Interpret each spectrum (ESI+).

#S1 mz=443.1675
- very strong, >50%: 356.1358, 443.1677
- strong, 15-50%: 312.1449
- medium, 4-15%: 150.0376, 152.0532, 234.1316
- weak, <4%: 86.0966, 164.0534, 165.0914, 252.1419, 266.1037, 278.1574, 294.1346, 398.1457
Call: Ranked ion formulas (unconfirmed): C20H31N2O5S2+ (score 0.32, explains 100%). RT = 519 s

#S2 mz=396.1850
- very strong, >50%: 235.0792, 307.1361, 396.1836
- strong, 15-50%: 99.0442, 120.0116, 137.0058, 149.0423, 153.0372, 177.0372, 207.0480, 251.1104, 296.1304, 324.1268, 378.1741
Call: Tentative composition C20H30NO5S+. Confidence 0.56. RT = 510 s.
Annotated peaks: 396.1836 precursor; 378.1741 C20H28NO4S+ loss of H2O; 324.1268 C16H22NO4S+ loss of C4H8O; 307.1361 C17H23O3S+ loss of C3H7NO2; 296.1304 C15H22NO3S+; 251.1104 C14H19O2S+; 235.0792 C13H15O2S+; 207.0480 C11H11O2S+; 177.0372 C10H9OS+; 153.0372 C8H9OS+; 149.0423 C9H9S+; 137.0058 C7H5OS+; 120.0116 C3H6NO2S+; 99.0442 C5H7O2+

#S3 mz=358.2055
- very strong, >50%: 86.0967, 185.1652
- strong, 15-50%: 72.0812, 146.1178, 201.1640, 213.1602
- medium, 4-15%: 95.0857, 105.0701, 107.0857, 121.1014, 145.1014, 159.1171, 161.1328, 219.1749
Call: Fragments with one fitting formula: 161.1328 C12H17+, 159.1171 C12H15+, 145.1014 C11H13+, 121.1014 C9H13+, 107.0857 C8H11+, 105.0701 C8H9+, 95.0857 C7H11+, 86.0967 C5H12N+, 72.0812 C4H10N+. RT = 513 s

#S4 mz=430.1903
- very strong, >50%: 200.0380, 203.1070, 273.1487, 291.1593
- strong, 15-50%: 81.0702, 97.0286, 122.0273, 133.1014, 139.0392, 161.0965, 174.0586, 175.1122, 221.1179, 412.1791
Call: Mass differences fit H2O to 412.1791. Ranked ion formulas (unconfirmed): C20H32NO7S+ (score 0.87, explains 100%). Under C20H32NO7S+: fragments: 412.1791 C20H30NO6S+, 291.1593 C17H23O4+, 273.1487 C17H21O3+, 221.1179 C13H17O3+, 203.1070 C13H15O2+, 200.0380 C8H10NO3S+, 175.1122 C12H15O+, 174.0586 C7H12NO2S+, 161.0965 C11H13O+, 139.0392 C7H7O3+, 133.1014 C10H13+, 122.0273 C3H8NO2S+, 97.0286 C5H5O2+, 81.0702 C6H9+. RT = 519 s

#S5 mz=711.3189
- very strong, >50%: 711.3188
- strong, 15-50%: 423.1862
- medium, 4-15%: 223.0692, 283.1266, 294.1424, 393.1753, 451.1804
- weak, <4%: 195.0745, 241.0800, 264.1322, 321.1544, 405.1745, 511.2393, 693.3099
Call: C29H48N6NaO13+; most likely C29H48N6O13 as [M+Na]+. No structure assigned. This ion alone may not settle the call. Confidence 0.86. RT = 514 s.
Annotated peaks: 711.3188 precursor; 693.3099 C29H46N6NaO12+ loss of H2O; 223.0692 C8H12N2NaO4+; 195.0745 C7H12N2NaO3+

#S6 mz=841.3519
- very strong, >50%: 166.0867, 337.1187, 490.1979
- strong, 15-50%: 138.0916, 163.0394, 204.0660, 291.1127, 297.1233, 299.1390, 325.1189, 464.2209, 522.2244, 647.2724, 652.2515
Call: Tentatively COC(=O)C1C(=O)c2c([nH]c(Cc3[nH]c(C=O)c(C)c3CCOC3OC(CO)C(O)C(O)C3O)c2C)C1c1[nH]c(CC2NC(=O)C(C(O)CO)=C2C)c(C)c1CCC(=O)O or a related isomer (C41H52N4O15, [M+H]+). Class: Tetrapyrroles and derivatives. Confidence 0.55. RT = 517 s.
Ranked candidates for C41H52N4O15 [M+H]+: COC(=O)C1C(=O)c2c([nH]c(Cc3[nH]c(C=O)c(C)c3CCOC3OC(CO)C(O)C(O)C3O)c2C)C1c1[nH]c(CC2NC(=O)C(C(O)CO)=C2C)c(C)c1CCC(=O)O: 0.55; COC(=O)C1C(=O)c2c([nH]c(Cc3[nH]c(C=O)c(C)c3CCO)c2C)C1c1[nH]c(CC2NC(=O)C(C(O)CO)=C2C)c(C)c1CCC(=O)OC1OC(CO)C(O)C(O)C1O (in silico): 0.03; something else: 0.42
Annotated peaks: 652.2515 C33H38N3O11+; 522.2244 C28H32N3O7+; 490.1979 C27H28N3O6+; 337.1187 C19H17N2O4+; 325.1189 C18H17N2O4+; 299.1390 C17H19N2O3+; 297.1233 C17H17N2O3+; 291.1127 C18H15N2O2+; 204.0660 C11H10NO3+; 166.0867 C9H12NO2+; 163.0394 C9H7O3+; 138.0916 C8H12NO+

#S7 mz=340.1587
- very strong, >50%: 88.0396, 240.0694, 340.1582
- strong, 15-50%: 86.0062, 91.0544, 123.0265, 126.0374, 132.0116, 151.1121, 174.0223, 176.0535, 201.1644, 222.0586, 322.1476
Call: Tentative composition C17H26NO4S+. Confidence 0.53. RT = 509 s.
Annotated peaks: 340.1582 precursor; 322.1476 C17H24NO3S+ loss of H2O; 240.0694 C11H14NO3S+; 222.0586 C11H12NO2S+; 201.1644 C15H21+; 176.0535 C10H10NS+; 174.0223 C6H8NO3S+; 151.1121 C10H15O+; 132.0116 C4H6NO2S+; 126.0374 C6H8NS+; 123.0265 C7H7S+; 91.0544 C7H7+; 88.0396 C3H6NO2+; 86.0062 C3H4NS+

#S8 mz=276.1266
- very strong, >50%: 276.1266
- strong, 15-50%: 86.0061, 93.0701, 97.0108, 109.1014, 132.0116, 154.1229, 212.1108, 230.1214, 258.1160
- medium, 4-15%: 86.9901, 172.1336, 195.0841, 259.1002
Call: Tentatively 2-(7-carboxyheptyl)-1,3-thiazolidine-4-carboxylic acid, O=C(O)CCCCCCCC1NC(C(=O)O)CS1 (C12H21NO4S, [M+H]+). Confidence 0.68. RT = 508 s.
Ranked candidates for C12H21NO4S [M+H]+: 2-(7-carboxyheptyl)-1,3-thiazolidine-4-carboxylic acid, O=C(O)CCCCCCCC1NC(C(=O)O)CS1: 0.68; something else: 0.32
Annotated peaks: 276.1266 precursor; 259.1002 C12H19O4S+ loss of NH3; 258.1160 C12H20NO3S+ loss of H2O; 230.1214 C11H20NO2S+ loss of CH2O2; 212.1108 C11H18NOS+ loss of CH2O2 + H2O; 195.0841 C11H15OS+ loss of CH7NO3; 172.1336 C9H18NO2+; 154.1229 C9H16NO+; 132.0116 C4H6NO2S+; 109.1014 C8H13+; 97.0108 C5H5S+; 93.0701 C7H9+; 86.9901 C3H3OS+; 86.0061 C3H4NS+

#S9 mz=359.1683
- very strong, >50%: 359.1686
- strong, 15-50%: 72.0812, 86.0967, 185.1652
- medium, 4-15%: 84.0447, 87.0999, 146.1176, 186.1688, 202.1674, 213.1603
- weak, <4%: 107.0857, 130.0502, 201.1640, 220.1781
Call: Fragments with one fitting formula: 130.0502 C5H8NO3+, 107.0857 C8H11+, 86.0967 C5H12N+, 84.0447 C4H6NO+, 72.0812 C4H10N+. RT = 513 s

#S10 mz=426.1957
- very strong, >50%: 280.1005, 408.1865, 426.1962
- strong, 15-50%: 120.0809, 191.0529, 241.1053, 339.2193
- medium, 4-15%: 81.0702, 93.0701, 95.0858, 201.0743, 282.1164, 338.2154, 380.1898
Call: Tentative composition C21H32NO6S+. Confidence 0.53. RT = 521 s.
Ranked candidates for C21H31NO6S [M+H]+: N-hydroxymethyllatrunculin B, CC1=CC(=O)OC2CC(CCC(C)C=CCC1)OC(O)(C1CSC(=O)N1CO)C2: 0.15; something else: 0.85
Annotated peaks: 426.1962 precursor; 408.1865 C21H30NO5S+ loss of H2O; 380.1898 C20H30NO4S+ loss of CH2O2; 338.2154 C19H32NO2S+ loss of C2O4; 282.1164 C14H20NO3S+; 280.1005 C14H18NO3S+; 201.0743 C13H13S+; 191.0529 C11H11OS+; 120.0809 C8H10N+; 95.0858 C7H11+; 93.0701 C7H9+; 81.0702 C6H9+

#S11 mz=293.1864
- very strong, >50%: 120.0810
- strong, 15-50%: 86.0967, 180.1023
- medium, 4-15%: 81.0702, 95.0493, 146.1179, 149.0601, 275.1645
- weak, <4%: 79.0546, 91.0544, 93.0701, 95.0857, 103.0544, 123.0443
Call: Tentatively COC(=O)C(Cc1ccccc1)NC(=O)C(N)CC(C)C or a related isomer (C16H24N2O3, [M+H]+). Confidence 0.66. RT = 505 s.
Ranked candidates for C16H24N2O3 [M+H]+: COC(=O)C(Cc1ccccc1)NC(=O)C(N)CC(C)C: 0.66; something else: 0.34
Annotated peaks: 180.1023 C10H14NO2+; 149.0601 C9H9O2+; 146.1179 C7H16NO2+; 120.0810 C8H10N+; 95.0493 C6H7O+; 86.0967 C5H12N+; 81.0702 C6H9+

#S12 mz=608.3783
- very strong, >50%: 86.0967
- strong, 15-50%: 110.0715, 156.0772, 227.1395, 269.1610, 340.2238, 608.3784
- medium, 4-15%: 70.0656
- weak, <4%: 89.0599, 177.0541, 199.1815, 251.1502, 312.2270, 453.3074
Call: C29H50N7O7+; most likely C29H49N7O7 as [M+H]+. No structure assigned. Confidence 0.73. RT = 510 s.
Annotated peaks: 608.3784 precursor; 227.1395 C11H19N2O3+; 156.0772 C6H10N3O2+; 110.0715 C5H8N3+; 86.0967 C5H12N+; 70.0656 C4H8N+

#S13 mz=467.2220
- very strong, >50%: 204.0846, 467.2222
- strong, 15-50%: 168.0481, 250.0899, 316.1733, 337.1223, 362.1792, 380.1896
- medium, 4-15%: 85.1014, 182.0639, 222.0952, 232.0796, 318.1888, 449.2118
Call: Mass differences fit H2O to 449.2118. Ranked ion formulas (unconfirmed): C23H35N2O6S+ (score 0.60, explains 100%). The first would be C23H34N2O6S as [M+H]+. Under C23H35N2O6S+: fragment formulas: 449.2118 C23H33N2O5S+, 380.1896 C20H30NO4S+, 362.1792 C20H28NO3S+, 337.1223 C16H21N2O4S+, 318.1888 C19H28NOS+, 316.1733 C19H26NOS+, 250.0899 C13H16NO2S+, 232.0796 C13H14NOS+, 222.0952 C12H16NOS+, 204.0846 C12H14NS+, 182.0639 C9H12NOS+, 168.0481 C8H10NOS+, 85.1014 C6H13+. RT = 516 s

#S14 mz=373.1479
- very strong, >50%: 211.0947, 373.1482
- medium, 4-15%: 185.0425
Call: Tentative composition C15H26NaO9+. Confidence 0.76. RT = 507 s.
Annotated peaks: 373.1482 precursor; 211.0947 C9H16NaO4+; 185.0425 C6H10NaO5+

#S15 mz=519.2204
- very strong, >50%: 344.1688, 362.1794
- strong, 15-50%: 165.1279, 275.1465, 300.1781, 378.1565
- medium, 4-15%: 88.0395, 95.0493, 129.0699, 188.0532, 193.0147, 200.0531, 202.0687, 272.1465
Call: Fragments with one fitting formula: 165.1279 C11H17O+, 129.0699 C10H9+, 88.0395 C3H6NO2+. RT = 509 s

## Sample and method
Organism or sample type: Solanum lycopersicum
MS platform: Q Exactive
This injection: material: Mesocarp; extract: methanol-water (1:1); method: Scherzo column, positive ESI, Q Exactive
Title: Tomato Endophyte Positive Mode
